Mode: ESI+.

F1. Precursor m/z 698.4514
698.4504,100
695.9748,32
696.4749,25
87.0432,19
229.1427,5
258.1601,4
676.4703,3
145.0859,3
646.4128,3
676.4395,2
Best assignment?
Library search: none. No formula scored well. Low-mass fragments fit 145.0859 C7H13O3+, 87.0432 C4H7O2+. Eluted at 8.4 min.

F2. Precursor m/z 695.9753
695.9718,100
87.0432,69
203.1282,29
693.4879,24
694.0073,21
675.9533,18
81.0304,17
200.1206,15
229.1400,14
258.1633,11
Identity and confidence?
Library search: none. No formula scored well. Low-mass fragments fit 87.0432 C4H7O2+. Eluted at 8.4 min.

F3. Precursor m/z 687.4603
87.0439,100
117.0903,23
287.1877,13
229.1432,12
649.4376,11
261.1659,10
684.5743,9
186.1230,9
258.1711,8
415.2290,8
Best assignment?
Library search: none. No formula scored well. Low-mass fragments fit 87.0439 C4H7O2+. Eluted at 8.4 min.

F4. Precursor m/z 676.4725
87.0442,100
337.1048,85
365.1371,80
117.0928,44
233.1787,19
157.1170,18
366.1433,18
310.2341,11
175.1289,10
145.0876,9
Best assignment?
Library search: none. No formula scored well. Low-mass fragments fit 87.0442 C4H7O2+. Eluted at 8.4 min.

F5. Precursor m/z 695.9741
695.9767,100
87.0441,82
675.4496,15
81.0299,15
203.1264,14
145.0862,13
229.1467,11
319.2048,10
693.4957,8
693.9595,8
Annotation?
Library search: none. No formula scored well. Low-mass fragments fit 145.0862 C7H13O3+, 87.0441 C4H7O2+. Eluted at 8.4 min.

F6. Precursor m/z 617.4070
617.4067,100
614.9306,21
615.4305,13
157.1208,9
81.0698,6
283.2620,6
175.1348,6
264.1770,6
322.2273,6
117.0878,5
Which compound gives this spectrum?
Best ion formula, uncertain: C36H57O8+. This scan alone may not settle the call. Eluted at 8.5 min.

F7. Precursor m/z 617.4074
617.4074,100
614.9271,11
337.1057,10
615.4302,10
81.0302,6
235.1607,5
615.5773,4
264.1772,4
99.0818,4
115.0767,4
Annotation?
Best ion formula, uncertain: C36H57O8+. This scan alone may not settle the call. Eluted at 8.5 min.

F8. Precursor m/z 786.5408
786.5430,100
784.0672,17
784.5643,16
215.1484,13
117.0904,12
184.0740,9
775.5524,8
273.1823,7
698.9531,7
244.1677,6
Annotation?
Best ion formula, uncertain: C46H77NO7P+. This scan alone may not settle the call. Eluted at 8.5 min.

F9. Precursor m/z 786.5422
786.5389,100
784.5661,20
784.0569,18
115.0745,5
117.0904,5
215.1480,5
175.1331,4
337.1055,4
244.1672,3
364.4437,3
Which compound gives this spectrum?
Best ion formula, uncertain: C46H77NO7P+. This scan alone may not settle the call. Eluted at 8.5 min.

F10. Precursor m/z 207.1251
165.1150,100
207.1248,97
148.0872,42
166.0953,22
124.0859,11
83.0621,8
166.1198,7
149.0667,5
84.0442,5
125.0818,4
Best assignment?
Assigned ions: 148.0872 C8H10N3+, 124.0859 C6H10N3+, 84.0442 C4H6NO+. Ion C10H15N4O+, likely [M+H]+ of C10H14N4O; structure open. Eluted at 8.5 min.

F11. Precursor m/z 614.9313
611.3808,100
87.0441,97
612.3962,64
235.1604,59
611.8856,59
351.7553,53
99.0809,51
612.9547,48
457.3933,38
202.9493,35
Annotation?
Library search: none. No formula scored well. Low-mass fragments fit 99.0809 C6H11O+, 87.0441 C4H7O2+. Eluted at 8.5 min.

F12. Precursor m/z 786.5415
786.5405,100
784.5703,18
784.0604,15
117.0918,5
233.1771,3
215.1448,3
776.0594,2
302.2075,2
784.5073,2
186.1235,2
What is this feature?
Best ion formula, uncertain: C46H77NO7P+. This scan alone may not settle the call. Eluted at 8.5 min.

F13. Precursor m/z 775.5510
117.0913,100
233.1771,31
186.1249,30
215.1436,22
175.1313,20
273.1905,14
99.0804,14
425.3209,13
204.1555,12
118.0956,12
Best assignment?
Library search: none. No formula scored well. Low-mass fragments fit 117.0913 C6H13O2+. Eluted at 8.5 min.

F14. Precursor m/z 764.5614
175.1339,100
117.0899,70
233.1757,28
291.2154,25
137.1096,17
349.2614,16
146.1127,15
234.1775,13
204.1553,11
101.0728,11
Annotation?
Best ion formula, uncertain: C44H79NO7P+. This scan alone may not settle the call. Eluted at 8.5 min.

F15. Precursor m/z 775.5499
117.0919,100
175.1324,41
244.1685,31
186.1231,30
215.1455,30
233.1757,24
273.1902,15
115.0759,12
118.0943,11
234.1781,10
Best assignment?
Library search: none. No formula scored well. Low-mass fragments fit 115.0759 C6H11O2+. Eluted at 8.5 min.

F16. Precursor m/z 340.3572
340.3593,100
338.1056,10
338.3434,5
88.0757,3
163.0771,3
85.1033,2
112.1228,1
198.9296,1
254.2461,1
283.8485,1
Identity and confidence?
Composition C22H46NO+; not identified further. This scan alone may not settle the call. Eluted at 8.5 min.

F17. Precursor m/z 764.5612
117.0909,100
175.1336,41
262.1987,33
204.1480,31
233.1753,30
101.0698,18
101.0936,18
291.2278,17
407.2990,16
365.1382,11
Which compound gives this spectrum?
Tentatively the lipid PC 36:4 (C44H80NO8P, [M+H-H2O]+). This scan alone may not settle the call. Eluted at 8.6 min.

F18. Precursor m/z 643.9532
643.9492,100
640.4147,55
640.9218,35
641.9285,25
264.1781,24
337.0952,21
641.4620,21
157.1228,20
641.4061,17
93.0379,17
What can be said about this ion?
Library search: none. No formula scored well. Low-mass fragments fit 157.1228 C9H17O2+. Eluted at 8.6 min.

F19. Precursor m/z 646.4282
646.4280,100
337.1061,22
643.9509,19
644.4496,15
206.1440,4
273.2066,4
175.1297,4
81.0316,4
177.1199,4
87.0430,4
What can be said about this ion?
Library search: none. No formula scored well. Low-mass fragments fit 87.0430 C4H7O2+. Eluted at 8.6 min.

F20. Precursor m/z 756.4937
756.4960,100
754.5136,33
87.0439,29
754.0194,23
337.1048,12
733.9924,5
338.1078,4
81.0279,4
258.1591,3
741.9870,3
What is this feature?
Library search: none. No formula scored well. Low-mass fragments fit 87.0439 C4H7O2+. Eluted at 8.7 min.

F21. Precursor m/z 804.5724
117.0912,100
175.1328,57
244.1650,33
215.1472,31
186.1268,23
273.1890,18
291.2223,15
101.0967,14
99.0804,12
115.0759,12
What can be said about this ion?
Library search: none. No formula scored well. Low-mass fragments fit 117.0912 C6H13O2+, 115.0759 C6H11O2+, 101.0967 C6H13O+. Eluted at 8.7 min.

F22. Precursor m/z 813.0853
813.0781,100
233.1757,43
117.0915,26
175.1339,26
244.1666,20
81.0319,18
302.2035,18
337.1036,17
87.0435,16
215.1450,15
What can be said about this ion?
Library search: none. No formula scored well. Low-mass fragments fit 117.0915 C6H13O2+, 87.0435 C4H7O2+. Eluted at 8.7 min.

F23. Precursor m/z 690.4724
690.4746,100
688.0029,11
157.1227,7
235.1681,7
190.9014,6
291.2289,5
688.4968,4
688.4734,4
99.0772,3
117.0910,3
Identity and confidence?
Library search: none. No formula scored well. Low-mass fragments fit 157.1227 C9H17O2+, 117.0910 C6H13O2+. Eluted at 8.7 min.

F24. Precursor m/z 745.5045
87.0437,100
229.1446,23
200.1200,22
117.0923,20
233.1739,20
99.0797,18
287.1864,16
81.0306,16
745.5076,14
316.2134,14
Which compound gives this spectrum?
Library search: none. No formula scored well. Low-mass fragments fit 87.0437 C4H7O2+. Eluted at 8.7 min.

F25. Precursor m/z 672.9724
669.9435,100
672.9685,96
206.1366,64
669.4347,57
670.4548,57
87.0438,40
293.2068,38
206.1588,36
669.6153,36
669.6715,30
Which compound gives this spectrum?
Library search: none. No formula scored well. Low-mass fragments fit 87.0438 C4H7O2+. Eluted at 8.8 min.

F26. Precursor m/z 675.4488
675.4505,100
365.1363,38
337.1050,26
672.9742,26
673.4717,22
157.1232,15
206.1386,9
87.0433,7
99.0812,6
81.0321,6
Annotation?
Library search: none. No formula scored well. Low-mass fragments fit 99.0812 C6H11O+, 87.0433 C4H7O2+. Eluted at 8.8 min.

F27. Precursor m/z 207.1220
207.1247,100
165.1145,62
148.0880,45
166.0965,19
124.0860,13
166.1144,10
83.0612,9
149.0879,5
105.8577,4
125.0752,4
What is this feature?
Assigned ions: 166.0965 C8H12N3O+, 124.0860 C6H10N3+, 83.0612 C4H7N2+. Composition C10H15N4O+; not identified further. Eluted at 8.8 min.

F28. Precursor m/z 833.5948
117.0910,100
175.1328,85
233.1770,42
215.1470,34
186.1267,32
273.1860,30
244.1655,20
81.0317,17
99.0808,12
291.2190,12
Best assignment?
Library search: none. No formula scored well. Low-mass fragments fit 117.0910 C6H13O2+, 99.0808 C6H11O+. Eluted at 8.9 min.

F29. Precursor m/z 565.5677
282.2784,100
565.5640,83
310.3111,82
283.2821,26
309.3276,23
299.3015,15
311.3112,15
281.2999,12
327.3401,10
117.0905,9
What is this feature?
Tentatively N-[2-(hexadecanoylamino)ethyl]octadecanamide, CCCCCCCCCCCCCCCCCC(=O)NCCNC(=O)CCCCCCCCCCCCCCC or a related isomer (C36H72N2O2, [M+H]+). This scan alone may not settle the call. Eluted at 8.9 min.
Possible structures for C36H72N2O2 [M+H]+ (probability): 0.69 N-[2-(hexadecanoylamino)ethyl]octadecanamide, CCCCCCCCCCCCCCCCCC(=O)NCCNC(=O)CCCCCCCCCCCCCCC; 0.31 not listed

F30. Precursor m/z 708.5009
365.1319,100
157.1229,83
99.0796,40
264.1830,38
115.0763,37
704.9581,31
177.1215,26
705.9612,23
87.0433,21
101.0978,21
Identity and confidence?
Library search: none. No formula scored well. Low-mass fragments fit 157.1229 C9H17O2+, 87.0433 C4H7O2+. Eluted at 8.9 min.

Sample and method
Species: Homo sapiens
Mass spectrometer: maXis
Material: feces
Study: Danone fermentation study
